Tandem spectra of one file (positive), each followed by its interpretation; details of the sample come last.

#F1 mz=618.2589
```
120.083;0.034
127.040;0.048 <C6H7O3+>
132.101;0.056 <C6H14NO2+>
144.104;0.052
149.015;0.036
184.968;0.041
210.115;0.074
212.125;0.043
213.135;0.038
221.091;0.034
227.925;0.042
229.920;0.045
230.140;0.096 <C11H20NO4+>
247.940;0.040
248.918;0.040
258.133;0.214 <C12H20NO5+>
276.145;1.000 <C12H22NO6+>
277.154;0.060
278.151;0.035
287.949;0.051 <C4H2NO14+>
294.161;0.052
310.132;0.036
349.963;0.039
393.972;0.079
415.974;0.056
438.195;0.277 <C18H32NO11+>
439.204;0.039
475.990;0.053
477.992;0.094
539.996;0.085
558.019;0.047
578.664;0.039
600.248;0.614 <C24H42NO16+ loss of H2O>
601.211;0.077
601.251;0.078
618.260;0.444 <C24H44NO17+ (precursor)>
```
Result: Ion C24H44NO17+, likely [M+H]+ of C24H43NO17; structure open. Estimated probability 0.83. It comes off at 97 s.

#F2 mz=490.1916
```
127.038;0.103
128.040;0.049
130.071;0.077
132.080;0.246 <C9H10N+>
149.013;0.077
156.048;0.064
163.057;0.064
166.090;0.062
167.002;0.054
169.045;0.087
189.058;0.067
229.053;0.095
246.111;0.115
264.114;0.085
264.134;0.077
282.086;0.062
292.118;0.264 <C15H18NO5+>
310.128;0.541 <C15H20NO6+>
311.132;0.141
322.089;0.062
329.053;0.072 <C13H13O10+>
329.144;0.059 <C12H25O10+>
347.327;0.077
362.115;0.092
367.034;0.054
375.783;0.069
376.180;0.067
380.140;0.062
396.990;0.069
417.043;0.067
463.536;0.095
470.027;0.051
472.181;1.000 <C21H30NO11+ loss of H2O>
473.188;0.305 <C21H31NO11+•>
475.106;0.064
490.194;0.197 <C21H32NO12+ (precursor)>
```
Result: Tentative composition C21H32NO12+. This scan alone may not settle the call. Estimated probability 0.81. It comes off at 108 s.

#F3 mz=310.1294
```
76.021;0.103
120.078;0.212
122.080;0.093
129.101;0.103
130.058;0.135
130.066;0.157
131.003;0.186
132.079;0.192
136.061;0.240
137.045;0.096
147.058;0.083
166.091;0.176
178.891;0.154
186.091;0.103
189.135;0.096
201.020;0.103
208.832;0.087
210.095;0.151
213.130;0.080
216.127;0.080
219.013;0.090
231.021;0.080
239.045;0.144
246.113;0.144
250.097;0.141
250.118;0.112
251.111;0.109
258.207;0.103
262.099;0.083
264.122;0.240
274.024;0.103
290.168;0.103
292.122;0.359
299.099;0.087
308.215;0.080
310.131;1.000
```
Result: Tentative composition C15H20NO6+. It comes off at 114 s.

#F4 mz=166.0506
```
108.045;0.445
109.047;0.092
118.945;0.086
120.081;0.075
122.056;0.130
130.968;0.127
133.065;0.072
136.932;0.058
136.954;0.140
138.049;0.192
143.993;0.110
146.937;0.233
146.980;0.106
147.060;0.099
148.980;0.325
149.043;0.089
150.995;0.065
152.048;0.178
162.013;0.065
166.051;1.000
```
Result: Tentative composition C8H8NO3+. It comes off at 118 s.

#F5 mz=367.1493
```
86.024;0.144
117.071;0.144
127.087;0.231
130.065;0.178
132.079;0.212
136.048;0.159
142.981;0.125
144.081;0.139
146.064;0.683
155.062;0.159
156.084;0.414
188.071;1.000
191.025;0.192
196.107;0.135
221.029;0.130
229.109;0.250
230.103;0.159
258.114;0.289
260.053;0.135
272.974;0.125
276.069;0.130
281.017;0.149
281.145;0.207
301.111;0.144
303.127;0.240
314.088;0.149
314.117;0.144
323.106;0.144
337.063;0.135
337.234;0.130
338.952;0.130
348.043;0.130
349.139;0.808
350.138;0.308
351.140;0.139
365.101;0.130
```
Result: Ion formula C17H23N2O7+; adduct and structure open. This scan alone may not settle the call. It comes off at 128 s.

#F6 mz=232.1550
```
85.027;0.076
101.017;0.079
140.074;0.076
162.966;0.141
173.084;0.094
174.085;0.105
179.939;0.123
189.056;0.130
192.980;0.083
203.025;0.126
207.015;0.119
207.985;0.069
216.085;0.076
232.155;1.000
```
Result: Tentative composition C11H22NO4+. This ion alone may not settle the call. It comes off at 144 s.

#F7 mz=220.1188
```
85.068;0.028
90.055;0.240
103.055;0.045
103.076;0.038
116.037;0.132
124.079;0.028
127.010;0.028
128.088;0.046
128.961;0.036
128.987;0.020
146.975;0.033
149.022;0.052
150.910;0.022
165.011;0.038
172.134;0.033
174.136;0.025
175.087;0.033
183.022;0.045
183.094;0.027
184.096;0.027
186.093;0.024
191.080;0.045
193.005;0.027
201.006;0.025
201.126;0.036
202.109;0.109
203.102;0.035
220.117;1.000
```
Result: [M+H]+ of C9H17NO5; best candidate, uncertain: pantothenic acid, CC(C)(CO)C(O)C(=O)NCCC(=O)O. It comes off at 146 s.

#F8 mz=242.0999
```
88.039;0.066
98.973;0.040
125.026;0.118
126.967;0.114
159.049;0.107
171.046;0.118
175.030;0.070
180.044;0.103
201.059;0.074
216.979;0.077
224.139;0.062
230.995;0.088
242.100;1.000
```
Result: Ion formula C9H17NNaO5+; adduct and structure open. This ion alone may not settle the call. It comes off at 148 s.

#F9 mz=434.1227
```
76.017;0.104
84.043;0.052
126.058;0.060
127.037;0.467 <C4H5N3O2+•>
142.031;0.097
145.054;0.071
153.074;0.058 <C9H13S+>
156.047;0.060 <C7H10NOS+>
162.022;0.143 <C5H8NO3S+>
166.026;0.060 <C6H4N3O3+>
170.032;0.093
179.050;0.659 <C13H7O+>
181.064;0.065
188.071;0.140 <C11H10NO2+>
202.088;0.067 <C12H12NO2+>
207.108;0.084
209.069;0.065
210.084;0.052
215.049;0.058
218.929;0.080
233.058;0.313
242.095;0.080
252.838;0.058
285.044;0.060 <C12H13O6S+>
289.874;0.086
305.081;0.240 <C11H17N2O6S+>
307.101;0.073
308.093;0.931 <C10H18N3O6S+>
309.082;0.056
311.050;0.067 <C12H11N2O8+>
359.053;0.054 <C13H15N2O8S+ loss of C3H9NO>
359.092;0.177 <C14H19N2O7S+ loss of C2H5NO2>
416.703;0.063
426.216;0.063
432.182;0.063
434.126;1.000 <C16H24N3O9S+ (precursor)>
```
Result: Ion C16H24N3O9S+, likely [M+H]+ of C16H23N3O9S; structure open. This scan alone may not settle the call. Estimated probability 0.88. It comes off at 149 s.

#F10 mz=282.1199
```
76.040;0.036
84.043;0.061
88.036;0.053
94.065;0.034
99.046;0.034
111.116;0.046 <C8H15+>
115.038;0.040
127.038;0.057
129.094;0.053
133.096;0.040
136.032;0.048
136.061;1.000
137.058;0.109 <C6H7N3O+•>
139.018;0.042
143.078;0.036
151.097;0.052
152.030;0.034
160.115;0.040
180.065;0.050
188.066;0.044 <C6H10N3O4+ loss of C5H6N2>
193.105;0.048
201.000;0.055
207.115;0.050
214.132;0.046
217.107;0.052
219.044;0.046
233.134;0.050
247.242;0.040
252.089;0.055
254.169;0.053
257.088;0.059
264.102;0.069
264.139;0.044
265.093;0.088 <C11H13N4O4+ loss of NH3>
268.098;0.061
272.180;0.050
```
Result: Ion C11H16N5O4+, likely [M+H]+ of C11H15N5O4; structure open. Estimated probability 0.86. It comes off at 158 s.

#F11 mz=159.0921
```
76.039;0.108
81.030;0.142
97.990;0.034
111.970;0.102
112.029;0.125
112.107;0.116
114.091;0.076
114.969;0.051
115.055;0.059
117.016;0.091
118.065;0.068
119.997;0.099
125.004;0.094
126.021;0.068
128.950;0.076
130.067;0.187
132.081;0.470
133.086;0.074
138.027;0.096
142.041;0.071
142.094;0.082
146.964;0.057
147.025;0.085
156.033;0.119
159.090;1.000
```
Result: Precursor loses HCN to 132.081. Small ions: 132.081 C9H10N+, 118.065 C8H8N+, 115.055 C9H7+. It comes off at 159 s.

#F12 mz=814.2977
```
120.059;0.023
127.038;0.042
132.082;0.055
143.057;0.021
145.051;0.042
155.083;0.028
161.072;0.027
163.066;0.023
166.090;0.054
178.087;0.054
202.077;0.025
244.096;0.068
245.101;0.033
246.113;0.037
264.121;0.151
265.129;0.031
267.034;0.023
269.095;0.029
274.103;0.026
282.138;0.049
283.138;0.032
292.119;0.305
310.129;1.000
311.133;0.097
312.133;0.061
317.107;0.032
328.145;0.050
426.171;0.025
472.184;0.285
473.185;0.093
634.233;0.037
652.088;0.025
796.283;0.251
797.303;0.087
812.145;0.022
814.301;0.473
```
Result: Precursor loses H2O to 796.283. Small ions: 132.082 C9H10N+. It comes off at 161 s.

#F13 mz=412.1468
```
97.028;0.032
103.038;0.025
119.034;0.021
129.102;0.031
136.032;0.026
136.062;1.000 <C5H6N5+>
137.064;0.038
145.087;0.022
146.063;0.032
170.037;0.021
188.079;0.026
208.071;0.021
232.085;0.036
377.953;0.021
392.144;0.024
397.109;0.028
406.115;0.034
410.151;0.066
412.147;0.945 <C16H22N5O8+ (precursor)>
```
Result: Ion C16H22N5O8+, likely [M+H]+ of C16H21N5O8; structure open. This scan alone may not settle the call. Estimated probability 0.70. It comes off at 162 s.

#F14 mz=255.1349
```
84.046;0.120 <C4H6NO+>
84.079;0.217
96.085;0.117
112.051;0.593
117.071;0.120 <C9H9+>
124.034;0.087
126.089;0.077
131.089;0.093
133.089;0.157 <C9H11N+•>
147.091;0.090 <C9H11N2+>
148.112;1.000 <C10H14N+>
149.121;0.127 <C10H15N+•>
150.081;0.073
155.082;0.087 <C7H11N2O2+>
158.092;0.077
159.088;0.083
165.140;0.097
173.037;0.110
175.089;0.103
175.123;0.920 <C11H15N2+ loss of CH4O4>
176.123;0.077
183.044;0.087
189.986;0.097
191.121;0.090
192.066;0.107 <C10H10NO3+ loss of C2H9NO>
193.062;0.083 <C9H9N2O3+ loss of C3H10O>
199.072;0.103 <C8H11N2O4+ loss of C4H8>
209.131;0.080
210.079;0.067
219.112;0.277 <C12H15N2O2+ loss of 2 H2O>
227.137;0.090
233.003;0.097
234.114;0.087
237.118;0.363
239.067;0.093
255.133;0.187 <C12H19N2O4+ (precursor)>
```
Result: [M+H]+ of C12H18N2O4; probably pyrraline, NC(CCCCn1c(C=O)ccc1CO)C(=O)O or a near isomer. Estimated probability 0.75. It comes off at 163 s.
Candidates for C12H18N2O4 [M+H]+, with the chance of each: pyrraline, NC(CCCCn1c(C=O)ccc1CO)C(=O)O, p=0.43; none of these, p=0.57

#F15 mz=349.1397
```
115.087;0.139 <C5H11N2O+>
129.067;0.127 <C5H9N2O2+>
130.063;0.170
136.076;0.102 <C8H10NO+>
144.077;0.127
146.059;0.182
149.014;0.093
156.083;0.114
157.080;0.130
163.034;0.093 <C4H7N2O5+>
169.073;0.148 <C8H11NO3+•>
186.091;0.136 <C12H12NO+>
188.071;0.481 <C11H10NO2+>
188.125;0.127
189.070;0.108 <C15H9+>
202.082;0.096
218.076;0.108
245.066;0.099
247.097;0.117 <C14H15O4+>
249.035;0.093
276.123;0.216 <C15H18NO4+ loss of C2H3NO2>
277.129;0.139 <C15H19NO4+•>
287.109;0.123
293.018;0.093
293.157;0.096
311.687;0.151
314.054;0.096
314.095;0.176
331.128;0.287 <C17H19N2O5+ loss of H2O>
332.111;0.401 <C17H18NO6+ loss of NH3>
333.115;0.123
333.846;0.114
336.184;0.111
347.183;0.117
347.216;0.114
349.140;1.000 <C17H21N2O6+ (precursor)>
```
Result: Tentative composition C17H21N2O6+. Estimated probability 0.70. It comes off at 166 s.

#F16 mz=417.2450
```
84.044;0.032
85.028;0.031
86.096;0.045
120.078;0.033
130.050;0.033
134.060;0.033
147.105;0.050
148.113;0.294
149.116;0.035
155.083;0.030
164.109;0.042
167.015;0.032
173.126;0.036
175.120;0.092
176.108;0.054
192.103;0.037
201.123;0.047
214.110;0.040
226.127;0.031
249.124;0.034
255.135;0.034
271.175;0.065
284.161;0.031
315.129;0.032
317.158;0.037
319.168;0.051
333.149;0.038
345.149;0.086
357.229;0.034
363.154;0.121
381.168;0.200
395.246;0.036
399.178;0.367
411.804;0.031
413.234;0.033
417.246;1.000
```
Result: Small ions: 164.109 C10H14NO+, 148.113 C10H14N+, 130.050 C5H8NO3+, 86.096 C5H12N+, 85.028 C4H5O2+, 84.044 C4H6NO+. It comes off at 167 s.

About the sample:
Species: Mus musculus
Mass spectrometer: maXis
Study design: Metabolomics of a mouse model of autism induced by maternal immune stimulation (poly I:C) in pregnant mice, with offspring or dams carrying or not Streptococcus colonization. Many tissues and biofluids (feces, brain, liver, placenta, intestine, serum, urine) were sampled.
Sample metadata: material: liver; treatment: poly I:C, no Streptococcus
Title: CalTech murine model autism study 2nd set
